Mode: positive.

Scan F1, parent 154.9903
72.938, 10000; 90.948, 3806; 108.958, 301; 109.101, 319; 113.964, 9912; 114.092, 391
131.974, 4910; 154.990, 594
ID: Reads as inorganic or metal-containing ion. Confidence 0.80. Retention time: 9.5 min.

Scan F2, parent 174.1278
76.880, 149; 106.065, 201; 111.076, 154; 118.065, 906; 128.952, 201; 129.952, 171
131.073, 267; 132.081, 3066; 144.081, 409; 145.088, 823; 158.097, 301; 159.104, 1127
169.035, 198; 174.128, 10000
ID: Likely 2,2,4-Trimethyl-1,2-dihydroquinoline, CC1=CC(C)(C)Nc2ccccc21 or a close isomer (C12H15N, [M+H]+). Confidence 0.72. Retention time: 9.5 min.
Structure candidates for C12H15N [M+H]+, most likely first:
2,2,4-Trimethyl-1,2-dihydroquinoline, CC1=CC(C)(C)Nc2ccccc21 0.47
something else 0.53
Fragment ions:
m/z 174.128 precursor
m/z 159.104 C11H13N+•
m/z 158.097 C11H12N+ (CH4 lost)
m/z 145.088 C10H11N+•
m/z 144.081 C10H10N+ (C2H6 lost)
m/z 132.081 C9H10N+ (C3H6 lost)
m/z 118.065 C8H8N+ (C4H8 lost)
m/z 106.065 C7H8N+ (C5H8 lost)

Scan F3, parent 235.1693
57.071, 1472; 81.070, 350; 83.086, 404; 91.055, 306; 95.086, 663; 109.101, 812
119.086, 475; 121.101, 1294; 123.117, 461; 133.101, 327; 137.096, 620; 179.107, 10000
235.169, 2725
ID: [M+H]+ of C15H22O2; a weak lead is 3,5-Ditert-butyl-4-hydroxybenzaldehyde, CC(C)(C)c1cc(C=O)cc(C(C)(C)C)c1O or something close to it. Confidence 0.55. Retention time: 9.5 min.
Structure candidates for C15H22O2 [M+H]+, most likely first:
3,5-Ditert-butyl-4-hydroxybenzaldehyde, CC(C)(C)c1cc(C=O)cc(C(C)(C)C)c1O 0.42
3,5-Di-tert-butylsalicylaldehyde, CC(C)(C)c1cc(C=O)c(O)c(C(C)(C)C)c1 0.06
something else 0.52
Fragment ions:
m/z 235.169 precursor
m/z 179.107 C11H15O2+ (C4H8 lost)
m/z 137.096 C9H13O+ (C6H10O lost)
m/z 123.117 C9H15+
m/z 121.101 C9H13+
m/z 119.086 C9H11+
m/z 109.101 C8H13+
m/z 95.086 C7H11+
m/z 83.086 C6H11+
m/z 57.071 C4H9+

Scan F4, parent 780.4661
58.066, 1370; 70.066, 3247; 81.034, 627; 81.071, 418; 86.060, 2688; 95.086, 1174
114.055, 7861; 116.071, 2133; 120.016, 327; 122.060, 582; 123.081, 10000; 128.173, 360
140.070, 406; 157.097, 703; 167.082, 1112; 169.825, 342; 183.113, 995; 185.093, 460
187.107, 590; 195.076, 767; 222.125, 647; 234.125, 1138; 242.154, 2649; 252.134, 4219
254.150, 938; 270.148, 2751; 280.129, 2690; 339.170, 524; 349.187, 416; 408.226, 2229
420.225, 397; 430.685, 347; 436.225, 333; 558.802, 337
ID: Fragments with one fitting formula: 167.082 C8H11N2O2+, 157.097 C7H13N2O2+, 123.081 C8H11O+, 122.060 C7H8NO+, 116.071 C5H10NO2+, 114.055 C5H8NO2+, 95.086 C7H11+, 86.060 C4H8NO+, 81.034 C5H5O+. Formula: undetermined. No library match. Retention time: 9.5 min.

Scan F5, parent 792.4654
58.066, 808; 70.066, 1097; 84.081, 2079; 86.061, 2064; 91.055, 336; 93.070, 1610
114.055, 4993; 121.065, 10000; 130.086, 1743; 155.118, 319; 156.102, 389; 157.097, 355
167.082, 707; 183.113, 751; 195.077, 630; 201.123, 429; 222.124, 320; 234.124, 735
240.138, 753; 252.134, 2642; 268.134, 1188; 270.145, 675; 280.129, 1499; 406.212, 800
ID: Fragments with one fitting formula: 167.082 C8H11N2O2+, 130.086 C6H12NO2+, 121.065 C8H9O+, 114.055 C5H8NO2+, 93.070 C7H9+, 86.061 C4H8NO+, 84.081 C5H10N+. Possible markers: 84.081 (lysine or pipecolate immonium). Formula: undetermined. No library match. Retention time: 9.6 min.

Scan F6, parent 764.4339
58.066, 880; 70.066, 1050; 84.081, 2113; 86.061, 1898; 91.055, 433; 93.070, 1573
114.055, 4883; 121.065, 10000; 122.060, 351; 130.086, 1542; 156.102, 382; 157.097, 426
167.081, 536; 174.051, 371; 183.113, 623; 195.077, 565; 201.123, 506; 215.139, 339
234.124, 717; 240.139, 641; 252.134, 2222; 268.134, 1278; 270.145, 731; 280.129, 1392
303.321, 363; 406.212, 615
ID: Ion formula probably C40H58N7O8+. Confidence 0.56. Retention time: 9.6 min.
Fragment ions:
m/z 280.129 C13H18N3O4+
m/z 270.145 C12H20N3O4+
m/z 268.134 C17H18NO2+
m/z 252.134 C12H18N3O3+
m/z 240.139 C16H18NO+
m/z 234.124 C12H16N3O2+
m/z 201.123 C9H17N2O3+
m/z 195.077 C9H11N2O3+
m/z 183.113 C9H15N2O2+
m/z 167.081 C8H11N2O2+
m/z 157.097 C7H13N2O2+
m/z 130.086 C6H12NO2+
m/z 121.065 C8H9O+
m/z 114.055 C5H8NO2+
m/z 93.070 C7H9+
m/z 91.055 C7H7+
m/z 86.061 C4H8NO+
m/z 84.081 C5H10N+
m/z 70.066 C4H8N+
m/z 58.066 C3H8N+

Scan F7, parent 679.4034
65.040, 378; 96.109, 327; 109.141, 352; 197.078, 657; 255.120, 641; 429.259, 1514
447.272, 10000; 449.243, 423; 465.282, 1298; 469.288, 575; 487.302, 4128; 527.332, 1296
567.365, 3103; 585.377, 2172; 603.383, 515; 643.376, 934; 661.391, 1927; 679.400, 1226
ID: [M+Na]+ of C35H60O11; a weak lead is Monensin B, COC(C(C)C(=O)O)C(C)C1OC2(CCC(C)(C3CCC(C)(C4OC(C5OC(O)(CO)C(C)CC5C)CC4C)O3)O2)CC(O)C1C or something close to it. Class: Fatty Acyls. Confidence 0.52. Retention time: 9.6 min.
Structure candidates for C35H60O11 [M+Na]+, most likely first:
Monensin B, COC(C(C)C(=O)O)C(C)C1OC2(CCC(C)(C3CCC(C)(C4OC(C5OC(O)(CO)C(C)CC5C)CC4C)O3)O2)CC(O)C1C 0.21
something else 0.79
Fragment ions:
m/z 679.400 precursor
m/z 585.377 C33H54NaO7+ (C2H6O4 lost)
m/z 465.282 C24H42NaO7+
m/z 447.272 C24H40NaO6+
m/z 255.120 C11H20NaO5+
m/z 197.078 C8H14NaO4+

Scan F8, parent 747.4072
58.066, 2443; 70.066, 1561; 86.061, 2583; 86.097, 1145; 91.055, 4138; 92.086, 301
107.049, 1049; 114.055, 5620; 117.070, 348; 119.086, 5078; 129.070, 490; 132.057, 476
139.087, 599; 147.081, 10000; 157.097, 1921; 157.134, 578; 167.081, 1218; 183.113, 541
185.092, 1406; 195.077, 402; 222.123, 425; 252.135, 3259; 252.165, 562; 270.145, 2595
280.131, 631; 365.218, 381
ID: Ion formula probably C40H55N6O8+. Confidence 0.77. Retention time: 9.6 min.
Fragment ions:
m/z 270.145 C12H20N3O4+
m/z 252.135 C12H18N3O3+
m/z 195.077 C9H11N2O3+
m/z 185.092 C8H13N2O3+
m/z 183.113 C9H15N2O2+
m/z 167.081 C8H11N2O2+
m/z 157.134 C8H17N2O+
m/z 157.097 C7H13N2O2+
m/z 147.081 C10H11O+
m/z 139.087 C7H11N2O+
m/z 129.070 C10H9+
m/z 119.086 C9H11+
m/z 114.055 C5H8NO2+
m/z 107.049 C7H7O+
m/z 91.055 C7H7+
m/z 86.097 C5H12N+
m/z 86.061 C4H8NO+
m/z 70.066 C4H8N+
m/z 58.066 C3H8N+

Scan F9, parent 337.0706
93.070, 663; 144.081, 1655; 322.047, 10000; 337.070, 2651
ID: Fragments with one fitting formula: 144.081 C10H10N+, 93.070 C7H9+. Formula: undetermined. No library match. Retention time: 9.7 min.

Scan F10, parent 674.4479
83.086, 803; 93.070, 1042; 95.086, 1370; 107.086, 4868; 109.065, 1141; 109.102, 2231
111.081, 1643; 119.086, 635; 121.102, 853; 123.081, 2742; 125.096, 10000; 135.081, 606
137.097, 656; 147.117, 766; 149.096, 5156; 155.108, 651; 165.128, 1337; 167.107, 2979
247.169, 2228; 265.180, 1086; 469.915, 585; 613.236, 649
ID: [M+NH4]+ of C35H60O11; a weak lead is Monensin B, COC(C(C)C(=O)O)C(C)C1OC2(CCC(C)(C3CCC(C)(C4OC(C5OC(O)(CO)C(C)CC5C)CC4C)O3)O2)CC(O)C1C or something close to it. Confidence 0.52. Retention time: 9.7 min.
Structure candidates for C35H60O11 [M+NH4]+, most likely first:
Monensin B, COC(C(C)C(=O)O)C(C)C1OC2(CCC(C)(C3CCC(C)(C4OC(C5OC(O)(CO)C(C)CC5C)CC4C)O3)O2)CC(O)C1C 0.23
CCC1(C2OC(C3OC(O)(CO)C(C)CC3C)CC2C)CCC(C2(C)CCC3(CC(O)C(C)C(C(C)C(O)C(C)C(=O)O)O3)O2)O1 0.05
something else 0.72
Fragment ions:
m/z 265.180 C16H25O3+
m/z 247.169 C16H23O2+
m/z 167.107 C10H15O2+
m/z 165.128 C11H17O+
m/z 149.096 C10H13O+
m/z 147.117 C11H15+
m/z 137.097 C9H13O+
m/z 135.081 C9H11O+
m/z 125.096 C8H13O+
m/z 123.081 C8H11O+
m/z 121.102 C9H13+
m/z 119.086 C9H11+
m/z 111.081 C7H11O+
m/z 109.102 C8H13+
m/z 109.065 C7H9O+
m/z 107.086 C8H11+
m/z 95.086 C7H11+
m/z 93.070 C7H9+
m/z 83.086 C6H11+

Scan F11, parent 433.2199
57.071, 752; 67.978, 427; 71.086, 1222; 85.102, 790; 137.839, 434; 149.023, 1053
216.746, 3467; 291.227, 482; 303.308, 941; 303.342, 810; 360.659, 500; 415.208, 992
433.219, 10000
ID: Ion formula probably C22H34NaO7+. Retention time: 9.7 min.

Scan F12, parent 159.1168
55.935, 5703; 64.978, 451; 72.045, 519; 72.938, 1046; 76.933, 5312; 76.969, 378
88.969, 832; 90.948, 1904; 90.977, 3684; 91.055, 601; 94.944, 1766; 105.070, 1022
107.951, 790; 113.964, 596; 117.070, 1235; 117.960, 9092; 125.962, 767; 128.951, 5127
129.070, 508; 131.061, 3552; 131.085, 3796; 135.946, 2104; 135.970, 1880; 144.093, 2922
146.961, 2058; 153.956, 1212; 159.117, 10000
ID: The ion is C12H15+. May be an in-source fragment. Much of the strong signal is not assigned to this ion. Retention time: 9.8 min.

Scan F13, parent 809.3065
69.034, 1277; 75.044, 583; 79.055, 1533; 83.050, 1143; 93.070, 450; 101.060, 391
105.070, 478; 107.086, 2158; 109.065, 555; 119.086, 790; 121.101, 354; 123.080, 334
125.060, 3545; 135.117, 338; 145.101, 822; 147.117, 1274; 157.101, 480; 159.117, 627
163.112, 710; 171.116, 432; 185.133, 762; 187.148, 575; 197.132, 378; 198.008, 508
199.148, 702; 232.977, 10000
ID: [M+H]+ of C41H54Cl2O12; a weak lead is CCc1c(Cl)c(O)c(Cl)c(O)c1C(=O)OC1C(C)OC(OCC2=CC=CCC(O)C(C)=CC(CC)C=C(C)C=C(C)C3CC(OC2=O)C(C)O3)C(OC)C1O or something close to it. Confidence 0.51. Retention time: 9.8 min.
Structure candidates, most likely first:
CCc1c(Cl)c(O)c(Cl)c(O)c1C(=O)OC1C(C)OC(OCC2=CC=CCC(O)C(C)=CC(CC)C(O)C(C)=CC(C)=CCC(C(C)O)OC2=O)C(OC)C1O as [M+H-H2O]+ 0.30
CCc1c(Cl)c(O)c(Cl)c(O)c1C(=O)OC1C(C)OC(OCC2=CC=CCC(O)C(C)=CC(CC)C=C(C)C=C(C)C3CC(OC2=O)C(C)O3)C(OC)C1O as [M+H]+ 0.10
something else 0.60
Fragment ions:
m/z 232.977 C9H7Cl2O3+
m/z 199.148 C15H19+
m/z 187.148 C14H19+
m/z 185.133 C14H17+
m/z 171.116 C13H15+
m/z 163.112 C11H15O+
m/z 159.117 C12H15+
m/z 157.101 C12H13+
m/z 147.117 C11H15+
m/z 145.101 C11H13+
m/z 125.060 C7H9O2+
m/z 119.086 C9H11+
m/z 109.065 C7H9O+
m/z 107.086 C8H11+
m/z 105.070 C8H9+
m/z 93.070 C7H9+
m/z 83.050 C5H7O+
m/z 79.055 C6H7+
m/z 75.044 C3H7O2+
m/z 69.034 C4H5O+

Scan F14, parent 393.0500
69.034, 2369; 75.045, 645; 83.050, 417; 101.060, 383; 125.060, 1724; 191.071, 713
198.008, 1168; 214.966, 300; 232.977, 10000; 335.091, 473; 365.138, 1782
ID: Likely formula C16H18Cl2O7 ([M+H]+, ion C16H19Cl2O7+). Confidence 0.85. Retention time: 9.8 min.
Structure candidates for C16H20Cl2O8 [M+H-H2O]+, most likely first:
CCc1c(Cl)c(O)c(Cl)c(O)c1C(=O)OC1C(C)OC(O)C(OC)C1O 0.09
CCc1c(Cl)c(O)c(Cl)c(O)c1C(=O)OC1C(O)C(C)OC(O)C1OC 0.05
something else 0.86
Fragment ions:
m/z 232.977 C9H7Cl2O3+
m/z 198.008 C9H7ClO3+•
m/z 191.071 C11H11O3+
m/z 125.060 C7H9O2+
m/z 83.050 C5H7O+
m/z 75.045 C3H7O2+
m/z 69.034 C4H5O+

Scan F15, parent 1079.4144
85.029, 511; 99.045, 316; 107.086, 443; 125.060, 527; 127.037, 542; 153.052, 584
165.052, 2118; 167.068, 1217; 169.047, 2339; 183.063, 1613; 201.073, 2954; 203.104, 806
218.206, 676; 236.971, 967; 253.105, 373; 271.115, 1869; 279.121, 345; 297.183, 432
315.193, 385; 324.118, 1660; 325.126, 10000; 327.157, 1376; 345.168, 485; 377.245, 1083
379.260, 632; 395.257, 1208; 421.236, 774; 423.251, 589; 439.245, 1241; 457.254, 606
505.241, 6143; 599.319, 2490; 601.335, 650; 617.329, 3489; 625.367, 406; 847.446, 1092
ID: [M+Na]+ of C52H74Cl2O18; a weak lead is CCc1c(Cl)c(O)c(Cl)c(O)c1C(=O)OC1C(C)OC(OCC2=CC=CCC(O)C(C)=CC(CC)C(OC3OC(C)(C)C(O)C(OC(=O)C(C)C)C3O)C(C)=CC(C)=CCC(C(C)O)OC2=O)C(OC)C1O or something close to it. Confidence 0.53. Retention time: 9.8 min.
Structure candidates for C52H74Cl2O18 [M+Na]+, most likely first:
Fidaxomicin, CCc1c(Cl)c(O)c(Cl)c(O)c1C(=O)OC1C(C)OC(OCC2=CC=CCC(O)C(C)=CC(CC)C(OC3OC(C)(C)C(OC(=O)C(C)C)C(O)C3O)C(C)=CC(C)=CCC(C(C)O)OC2=O)C(OC)C1O 0.30
CCc1c(Cl)c(O)c(Cl)c(O)c1C(=O)OC1C(C)OC(OCC2=CC=CCC(O)C(C)=CC(CC)C(OC3OC(C)(C)C(O)C(OC(=O)C(C)C)C3O)C(C)=CC(C)=CCC(C(C)O)OC2=O)C(OC)C1O 0.07
CCc1c(Cl)c(O)c(Cl)c(O)c1C(=O)OC1C(C)OC(OCC2=CC=CCC(O)C(C)=CC(CC)C(OC3OC(C)(C)C(OC(=O)C(C)C)C(O)C3O)C(C)=CC(C)=CCC(C(C)O)OC2=O)C(CO)C1O 0.05
CCc1c(Cl)c(O)c(Cl)c(O)c1C(=O)OC1C(O)C(C)OC(OCC2=CC=CCC(O)C(C)=CC(CC)C(OC3OC(C)(C)C(O)C(O)C3OC(=O)C(C)C)C(C)=CC(C)=CCC(C(C)O)OC2=O)C1OC 0.05
Lipiarmycin B3, CCc1c(Cl)c(O)c(Cl)c(O)c1C(=O)OC1C(C)OC(OCC2=CC=CCC(O)C(C)=CC(CC)C(OC3OC(C)(C)C(O)C(O)C3OC(=O)C(C)C)C(C)=CC(C)=CCC(C(C)O)OC2=O)C(OC)C1O 0.05
something else 0.48
Fragment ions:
m/z 625.367 C38H54ClO5+
m/z 457.254 C34H33O+
m/z 325.126 C14H22NaO7+
m/z 324.118 C14H21NaO7+•
m/z 271.115 C11H20NaO6+
m/z 203.104 C11H16NaO2+
m/z 201.073 C7H14NaO5+
m/z 183.063 C7H12NaO4+
m/z 169.047 C6H10NaO4+
m/z 167.068 C7H12NaO3+
m/z 165.052 C7H10NaO3+
m/z 153.052 C6H10NaO3+
m/z 127.037 C4H8NaO3+
m/z 125.060 C7H9O2+
m/z 107.086 C8H11+
m/z 85.029 C4H5O2+

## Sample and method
Mass spectrometer: Q Exactive HF
Preparation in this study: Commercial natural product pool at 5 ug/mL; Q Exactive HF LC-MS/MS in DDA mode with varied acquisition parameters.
Material: commercial natural products pool
Dose: 5 ug/mL
Method: DDA, NCE 40
Study: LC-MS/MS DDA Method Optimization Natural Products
Keywords: Natural compounds, Parameters, DDA
